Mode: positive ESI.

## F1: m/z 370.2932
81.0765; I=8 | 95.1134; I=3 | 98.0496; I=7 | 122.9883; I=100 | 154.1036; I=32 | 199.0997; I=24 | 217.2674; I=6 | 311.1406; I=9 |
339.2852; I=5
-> Tentative composition C21H40NO4+. Much of the strong signal is not assigned to this ion. Observed at 5.8 min.

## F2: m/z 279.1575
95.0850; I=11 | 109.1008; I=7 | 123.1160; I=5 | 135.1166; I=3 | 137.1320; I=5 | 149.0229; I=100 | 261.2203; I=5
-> [M+H]+ of C16H22O4; a weak lead is Dibutyl phthalate, CCCCOC(=O)c1ccccc1C(=O)OCCCC or something close to it. Class: Benzene and substituted derivatives. Observed at 5.8 min.
Assigned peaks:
- 95.0850 C7H11+
- 109.1008 C8H13+
- 123.1160 C9H15+
- 137.1320 C10H17+
- 149.0229 C8H5O3+
Ranked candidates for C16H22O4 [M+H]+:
- Dibutyl phthalate, CCCCOC(=O)c1ccccc1C(=O)OCCCC, p=0.50
- Diisobutyl phthalate, CC(C)COC(=O)c1ccccc1C(=O)OCC(C)C, p=0.07
- MEHP, CCCCC(CC)COC(=O)c1ccccc1C(=O)O, p=0.05
- other, p=0.38

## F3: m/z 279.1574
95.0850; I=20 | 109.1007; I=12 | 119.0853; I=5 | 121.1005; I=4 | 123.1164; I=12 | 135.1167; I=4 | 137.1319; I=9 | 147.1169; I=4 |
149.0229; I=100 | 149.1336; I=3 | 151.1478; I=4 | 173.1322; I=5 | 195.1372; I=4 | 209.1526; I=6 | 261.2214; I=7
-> Likely formula C16H22O4 ([M+H]+, ion C16H23O4+). Class: Benzene and substituted derivatives. Observed at 6.0 min.
Assigned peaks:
- 95.0850 C7H11+
- 109.1007 C8H13+
- 119.0853 C9H11+
- 123.1164 C9H15+
- 137.1319 C10H17+
- 149.0229 C8H5O3+
- 173.1322 C13H17+
- 209.1526 C13H21O2+ (loss of C3H2O2)
Ranked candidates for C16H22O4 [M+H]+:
- Dibutyl phthalate, CCCCOC(=O)c1ccccc1C(=O)OCCCC, p=0.30
- Diisobutyl phthalate, CC(C)COC(=O)c1ccccc1C(=O)OCC(C)C, p=0.07
- MEHP, CCCCC(CC)COC(=O)c1ccccc1C(=O)O, p=0.05
- other, p=0.58

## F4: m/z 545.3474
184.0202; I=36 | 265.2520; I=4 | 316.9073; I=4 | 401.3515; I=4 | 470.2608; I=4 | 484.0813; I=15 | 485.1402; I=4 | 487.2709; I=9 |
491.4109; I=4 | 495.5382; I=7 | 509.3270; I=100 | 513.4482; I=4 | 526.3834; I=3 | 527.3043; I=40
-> Tentative composition C29H53O7S+. Observed at 6.1 min.
Assigned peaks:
- 487.2709 C25H43O7S+ (loss of C4H10)
- 509.3270 C29H49O5S+ (loss of 2 H2O)

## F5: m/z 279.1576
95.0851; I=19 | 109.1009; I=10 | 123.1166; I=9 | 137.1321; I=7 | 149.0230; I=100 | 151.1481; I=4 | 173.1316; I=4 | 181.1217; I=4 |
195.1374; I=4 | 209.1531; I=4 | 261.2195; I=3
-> Likely formula C16H22O4 ([M+H]+, ion C16H23O4+). Class: Benzene and substituted derivatives. Observed at 6.2 min.
Assigned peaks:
- 95.0851 C7H11+
- 109.1009 C8H13+
- 123.1166 C9H15+
- 137.1321 C10H17+
- 149.0230 C8H5O3+
- 151.1481 C11H19+
- 173.1316 C13H17+
- 209.1531 C13H21O2+ (loss of C3H2O2)
Ranked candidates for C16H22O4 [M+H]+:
- Dibutyl phthalate, CCCCOC(=O)c1ccccc1C(=O)OCCCC, p=0.30
- Diisobutyl phthalate, CC(C)COC(=O)c1ccccc1C(=O)OCC(C)C, p=0.07
- MEHP, CCCCC(CC)COC(=O)c1ccccc1C(=O)O, p=0.05
- other, p=0.58

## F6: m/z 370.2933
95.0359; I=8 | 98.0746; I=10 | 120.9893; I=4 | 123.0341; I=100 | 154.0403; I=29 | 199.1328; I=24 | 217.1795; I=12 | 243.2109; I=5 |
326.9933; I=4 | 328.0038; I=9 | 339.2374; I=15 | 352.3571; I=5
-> Tentative composition C21H40NO4+. Observed at 6.3 min.

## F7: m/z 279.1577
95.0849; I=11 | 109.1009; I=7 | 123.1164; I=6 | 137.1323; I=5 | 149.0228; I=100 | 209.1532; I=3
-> [M+H]+ of C16H22O4; a weak lead is Dibutyl phthalate, CCCCOC(=O)c1ccccc1C(=O)OCCCC or something close to it. Class: Benzene and substituted derivatives. Observed at 6.3 min.
Assigned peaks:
- 95.0849 C7H11+
- 109.1009 C8H13+
- 123.1164 C9H15+
- 137.1323 C10H17+
- 149.0228 C8H5O3+
Ranked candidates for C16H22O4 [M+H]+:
- Dibutyl phthalate, CCCCOC(=O)c1ccccc1C(=O)OCCCC, p=0.51
- Diisobutyl phthalate, CC(C)COC(=O)c1ccccc1C(=O)OCC(C)C, p=0.07
- MEHP, CCCCC(CC)COC(=O)c1ccccc1C(=O)O, p=0.05
- other, p=0.37

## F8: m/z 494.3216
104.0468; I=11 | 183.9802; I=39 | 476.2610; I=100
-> Tentative composition C24H49NO7P+. A better scan would help confirm this. Much of the strong signal is not assigned to this ion. Observed at 6.4 min.

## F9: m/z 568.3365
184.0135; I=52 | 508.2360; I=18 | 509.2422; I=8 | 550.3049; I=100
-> The ion is C30H51NO7P+. Class: Glycerophospholipids. A better scan would help confirm this. Observed at 6.4 min.
Assigned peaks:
- 550.3049 C30H47O7P+•

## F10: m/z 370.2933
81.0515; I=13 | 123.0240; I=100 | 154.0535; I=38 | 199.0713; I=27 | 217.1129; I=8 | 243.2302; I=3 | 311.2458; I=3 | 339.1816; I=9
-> Tentative composition C21H40NO4+. A better scan would help confirm this. Observed at 6.7 min.

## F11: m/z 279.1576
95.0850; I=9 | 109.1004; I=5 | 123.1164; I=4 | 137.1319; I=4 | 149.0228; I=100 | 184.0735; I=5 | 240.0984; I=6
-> [M+H]+ of C16H22O4; a weak lead is Dibutyl phthalate, CCCCOC(=O)c1ccccc1C(=O)OCCCC or something close to it. Class: Benzene and substituted derivatives. Observed at 6.7 min.
Assigned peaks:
- 95.0850 C7H11+
- 109.1004 C8H13+
- 123.1164 C9H15+
- 149.0228 C8H5O3+
Ranked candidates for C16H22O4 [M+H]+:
- Dibutyl phthalate, CCCCOC(=O)c1ccccc1C(=O)OCCCC, p=0.50
- Diisobutyl phthalate, CC(C)COC(=O)c1ccccc1C(=O)OCC(C)C, p=0.07
- MEHP, CCCCC(CC)COC(=O)c1ccccc1C(=O)O, p=0.05
- other, p=0.38

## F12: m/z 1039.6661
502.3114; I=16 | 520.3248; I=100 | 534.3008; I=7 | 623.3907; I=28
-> Tentative composition C52H101N2O14P2+. A better scan would help confirm this. Much of the strong signal is not assigned to this ion. Observed at 6.8 min.

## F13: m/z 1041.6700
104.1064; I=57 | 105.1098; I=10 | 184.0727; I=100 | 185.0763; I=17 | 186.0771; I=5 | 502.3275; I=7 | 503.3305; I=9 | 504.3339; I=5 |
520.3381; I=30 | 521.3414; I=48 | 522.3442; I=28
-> Tentative composition C52H101N2O14P2+. What was isolated is the M+2 isotope of that ion. Observed at 6.8 min.

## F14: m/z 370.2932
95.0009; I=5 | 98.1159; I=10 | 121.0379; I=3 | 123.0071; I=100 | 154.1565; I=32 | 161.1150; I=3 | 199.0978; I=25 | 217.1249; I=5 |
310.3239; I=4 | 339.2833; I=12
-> Tentative composition C21H40NO4+. Observed at 6.9 min.

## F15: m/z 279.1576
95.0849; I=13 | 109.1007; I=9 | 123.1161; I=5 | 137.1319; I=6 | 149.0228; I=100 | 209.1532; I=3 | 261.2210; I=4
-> Likely formula C16H22O4 ([M+H]+, ion C16H23O4+). Class: Benzene and substituted derivatives. Observed at 7.0 min.
Assigned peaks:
- 95.0849 C7H11+
- 109.1007 C8H13+
- 123.1161 C9H15+
- 137.1319 C10H17+
- 149.0228 C8H5O3+
Ranked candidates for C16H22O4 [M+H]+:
- Dibutyl phthalate, CCCCOC(=O)c1ccccc1C(=O)OCCCC, p=0.30
- Diisobutyl phthalate, CC(C)COC(=O)c1ccccc1C(=O)OCC(C)C, p=0.07
- MEHP, CCCCC(CC)COC(=O)c1ccccc1C(=O)O, p=0.05
- other, p=0.58

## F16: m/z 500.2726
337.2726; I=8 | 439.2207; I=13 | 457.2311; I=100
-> Tentatively the lipid LPE 18:2 (C23H44NO7P, [M+Na]+). Observed at 7.0 min.
Assigned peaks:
- 337.2726 C21H37O3+
- 439.2207 C21H37NaO6P+ (loss of C2H7NO)
- 457.2311 C21H39NaO7P+ (loss of C2H5N)

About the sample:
Source: Homo sapiens
Acquired on: LTQ Velos ETD
Material: blood plasma
Clinical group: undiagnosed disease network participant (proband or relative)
Method: LC-MS/MS lipidomics, positive mode
Dataset: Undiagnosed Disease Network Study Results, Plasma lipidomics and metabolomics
